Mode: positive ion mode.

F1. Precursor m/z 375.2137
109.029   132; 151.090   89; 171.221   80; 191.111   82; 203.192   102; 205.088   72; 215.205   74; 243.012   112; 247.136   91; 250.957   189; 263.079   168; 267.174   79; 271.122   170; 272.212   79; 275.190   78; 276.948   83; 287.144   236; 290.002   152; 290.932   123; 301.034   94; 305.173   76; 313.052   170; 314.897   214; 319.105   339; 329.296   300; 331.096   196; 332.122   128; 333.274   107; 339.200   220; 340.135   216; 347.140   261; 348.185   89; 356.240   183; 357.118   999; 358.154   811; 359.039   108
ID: Small ions: 109.029 C6H5O2+. No confident formula. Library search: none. It comes off at 0.8 min.

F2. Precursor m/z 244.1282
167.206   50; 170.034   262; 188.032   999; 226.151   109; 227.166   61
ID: Tentative composition C13H21ClNO+. The selected precursor is its M+2 isotope peak. It comes off at 3.4 min.

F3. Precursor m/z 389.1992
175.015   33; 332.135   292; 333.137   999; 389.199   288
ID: Mass differences fit C4H8 to 333.137. Candidate ion formulas, none certain: C22H30ClN2O2+ 0.12. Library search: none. It comes off at 4.6 min.

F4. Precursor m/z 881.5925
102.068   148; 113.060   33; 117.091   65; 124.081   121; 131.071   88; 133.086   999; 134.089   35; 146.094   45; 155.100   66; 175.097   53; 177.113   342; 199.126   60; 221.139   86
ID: Small ions: 133.086 C6H13O3+, 131.071 C6H11O3+, 117.091 C6H13O2+. Often a marker: 133.086 (polyethylene glycol unit); isomers are possible. No confident formula. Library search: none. It comes off at 5.5 min.

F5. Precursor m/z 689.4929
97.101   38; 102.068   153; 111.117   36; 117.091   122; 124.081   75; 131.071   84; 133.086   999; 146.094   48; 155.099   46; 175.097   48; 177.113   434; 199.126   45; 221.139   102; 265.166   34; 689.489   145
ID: Small ions: 133.086 C6H13O3+, 131.071 C6H11O3+, 117.091 C6H13O2+. Often a marker: 133.086 (polyethylene glycol unit); isomers are possible. No confident formula. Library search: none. It comes off at 8.4 min.

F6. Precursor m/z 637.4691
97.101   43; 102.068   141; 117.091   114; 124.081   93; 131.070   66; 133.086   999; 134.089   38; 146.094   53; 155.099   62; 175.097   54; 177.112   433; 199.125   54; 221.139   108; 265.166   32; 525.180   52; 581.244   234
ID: Small ions: 133.086 C6H13O3+, 131.070 C6H11O3+, 117.091 C6H13O2+. Often a marker: 133.086 (polyethylene glycol unit); isomers are possible. Candidate ion formulas, none certain: C37H65O8+ 0.43. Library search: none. It comes off at 10.2 min.

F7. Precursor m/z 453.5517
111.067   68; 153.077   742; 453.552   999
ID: Small ions: 153.077 C6H9N4O+, 111.067 C4H7N4+. No confident formula. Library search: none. It comes off at 13.4 min.

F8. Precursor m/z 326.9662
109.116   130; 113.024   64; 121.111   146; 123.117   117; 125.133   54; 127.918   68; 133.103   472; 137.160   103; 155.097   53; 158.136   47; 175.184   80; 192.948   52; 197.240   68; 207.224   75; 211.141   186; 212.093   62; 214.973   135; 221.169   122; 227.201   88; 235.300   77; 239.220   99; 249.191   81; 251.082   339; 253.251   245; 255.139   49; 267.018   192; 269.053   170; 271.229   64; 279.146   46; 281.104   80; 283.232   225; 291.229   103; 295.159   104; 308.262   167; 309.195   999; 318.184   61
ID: Small ions: 125.133 C9H17+, 123.117 C9H15+. No confident formula. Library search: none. It comes off at 18.6 min.

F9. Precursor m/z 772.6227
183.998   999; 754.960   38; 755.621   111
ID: Tentative composition C44H87NO7P+. A better scan would help confirm this. It comes off at 21.6 min.

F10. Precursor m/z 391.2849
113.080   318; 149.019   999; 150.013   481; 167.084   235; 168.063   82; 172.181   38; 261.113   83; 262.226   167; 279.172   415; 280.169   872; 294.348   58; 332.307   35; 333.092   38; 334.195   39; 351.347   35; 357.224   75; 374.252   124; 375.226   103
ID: Tentative composition C24H39O4+. Much of the strong signal is not assigned to this ion. It comes off at 22.9 min.

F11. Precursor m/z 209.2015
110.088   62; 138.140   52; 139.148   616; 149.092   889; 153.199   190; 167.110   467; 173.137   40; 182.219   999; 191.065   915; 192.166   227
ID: Small ions: 139.148 C10H19+. No confident formula. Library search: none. It comes off at 33.8 min.

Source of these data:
Instrument: LTQ Velos ETD
Run type: pooled QC
Method: lipidomics LC-MS/MS positive mode
Project: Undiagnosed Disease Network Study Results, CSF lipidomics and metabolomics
